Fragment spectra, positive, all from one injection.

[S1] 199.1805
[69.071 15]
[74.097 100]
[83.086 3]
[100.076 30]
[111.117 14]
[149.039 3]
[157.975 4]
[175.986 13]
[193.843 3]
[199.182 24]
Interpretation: Fragments with one fitting formula: 111.117 C8H15+, 100.076 C5H10NO+, 74.097 C4H12N+, 69.071 C5H9+. No formula scored well. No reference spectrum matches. Retention time: 2005 s.

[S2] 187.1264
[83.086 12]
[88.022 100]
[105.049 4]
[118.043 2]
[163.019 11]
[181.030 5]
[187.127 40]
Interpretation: Fragments with one fitting formula: 83.086 C6H11+. No formula scored well. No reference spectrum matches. Retention time: 2006 s.

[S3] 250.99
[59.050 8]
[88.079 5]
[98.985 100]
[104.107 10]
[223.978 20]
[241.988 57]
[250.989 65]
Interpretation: Reads as inorganic or metal-containing ion. (p = 0.80). Retention time: 2009 s.

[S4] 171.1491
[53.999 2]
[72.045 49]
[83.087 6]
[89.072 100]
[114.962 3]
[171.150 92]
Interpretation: Fragments with one fitting formula: 89.072 C3H9N2O+, 83.087 C6H11+, 72.045 C3H6NO+. No formula scored well. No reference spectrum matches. Retention time: 2010 s.

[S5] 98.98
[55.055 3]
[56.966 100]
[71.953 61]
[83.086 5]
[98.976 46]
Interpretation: Reads as inorganic or metal-containing ion. (p = 0.80). Retention time: 2012 s.

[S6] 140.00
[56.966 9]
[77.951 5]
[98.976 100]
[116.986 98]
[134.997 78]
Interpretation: Reads as inorganic or metal-containing ion. (p = 0.80). Retention time: 2015 s.

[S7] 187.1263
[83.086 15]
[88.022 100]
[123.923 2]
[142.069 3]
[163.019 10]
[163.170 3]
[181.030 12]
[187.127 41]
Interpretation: Fragments with one fitting formula: 83.086 C6H11+. No formula scored well. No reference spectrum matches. Retention time: 2017 s.

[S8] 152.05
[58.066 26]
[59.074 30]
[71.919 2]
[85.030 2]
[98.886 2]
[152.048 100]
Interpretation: Fragments with one fitting formula: 85.030 C4H5O2+, 58.066 C3H8N+. No formula scored well. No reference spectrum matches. Retention time: 2022 s.

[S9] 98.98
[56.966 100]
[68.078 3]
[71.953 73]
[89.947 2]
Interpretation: Reads as inorganic or metal-containing ion. A better scan would help confirm this. (p = 0.71). Retention time: 2023 s.

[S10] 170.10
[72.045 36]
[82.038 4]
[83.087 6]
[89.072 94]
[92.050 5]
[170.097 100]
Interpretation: Fragments with one fitting formula: 89.072 C3H9N2O+, 83.087 C6H11+. No formula scored well. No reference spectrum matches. Retention time: 2025 s.

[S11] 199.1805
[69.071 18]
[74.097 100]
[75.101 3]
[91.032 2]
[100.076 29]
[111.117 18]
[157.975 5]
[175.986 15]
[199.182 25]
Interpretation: Fragments with one fitting formula: 111.117 C8H15+, 100.076 C5H10NO+, 74.097 C4H12N+, 69.071 C5H9+. No formula scored well. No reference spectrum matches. Retention time: 2026 s.

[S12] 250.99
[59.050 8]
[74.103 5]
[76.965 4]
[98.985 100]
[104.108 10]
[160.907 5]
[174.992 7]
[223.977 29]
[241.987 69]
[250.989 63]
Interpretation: Reads as inorganic or metal-containing ion. (p = 0.80). Retention time: 2030 s.

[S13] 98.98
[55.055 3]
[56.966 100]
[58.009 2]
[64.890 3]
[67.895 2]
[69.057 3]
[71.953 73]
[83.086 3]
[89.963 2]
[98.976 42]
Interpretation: Reads as inorganic or metal-containing ion. (p = 0.80). Retention time: 2033 s.

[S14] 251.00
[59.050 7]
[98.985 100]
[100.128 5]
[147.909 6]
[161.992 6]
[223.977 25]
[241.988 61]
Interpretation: Reads as inorganic or metal-containing ion. (p = 0.80). Retention time: 2034 s.

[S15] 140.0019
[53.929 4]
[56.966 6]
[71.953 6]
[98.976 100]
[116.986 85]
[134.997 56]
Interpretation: Reads as inorganic or metal-containing ion. (p = 0.80). Retention time: 2036 s.

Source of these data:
Source: Rhodospirillales_bacterium
Mass spectrometer: Q Exactive
Preparation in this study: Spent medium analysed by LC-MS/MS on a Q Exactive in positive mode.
This injection: method: Q Exactive, positive mode, LC-MS/MS; material: spent medium; treatment: bacterial isolate incubation in plant exudates; strain: URHD0017
Data set: Avena isolates exudates uptake
Tags: Avena, isolates, exudates, uptake
Accession: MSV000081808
